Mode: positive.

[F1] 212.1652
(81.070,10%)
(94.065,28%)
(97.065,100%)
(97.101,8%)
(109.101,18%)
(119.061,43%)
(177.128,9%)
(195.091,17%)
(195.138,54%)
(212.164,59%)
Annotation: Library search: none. Formula: undetermined. Low-mass fragments fit 109.101 C8H13+, 97.101 C7H13+, 97.065 C6H9O+, 94.065 C6H8N+, 81.070 C6H9+. RT = 4.5 min

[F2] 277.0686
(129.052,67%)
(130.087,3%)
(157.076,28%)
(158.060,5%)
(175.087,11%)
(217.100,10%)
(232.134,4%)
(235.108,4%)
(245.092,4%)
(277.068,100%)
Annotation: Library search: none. Formula: undetermined. Low-mass fragments fit 157.076 C10H9N2+, 130.087 C6H12NO2+. RT = 4.4 min

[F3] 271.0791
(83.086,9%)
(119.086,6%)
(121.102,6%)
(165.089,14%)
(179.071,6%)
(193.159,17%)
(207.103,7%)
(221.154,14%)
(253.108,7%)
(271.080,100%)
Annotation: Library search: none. Formula: undetermined. Low-mass fragments fit 119.086 C9H11+, 83.086 C6H11+. RT = 4.4 min

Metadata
Source given for the study: environmental samples
Mass spectrometer: Q Exactive
Preparation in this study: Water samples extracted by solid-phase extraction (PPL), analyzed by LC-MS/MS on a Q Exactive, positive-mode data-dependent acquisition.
Extract: solid-phase extraction (PPL)
Setting: coral reef, Moorea
Material: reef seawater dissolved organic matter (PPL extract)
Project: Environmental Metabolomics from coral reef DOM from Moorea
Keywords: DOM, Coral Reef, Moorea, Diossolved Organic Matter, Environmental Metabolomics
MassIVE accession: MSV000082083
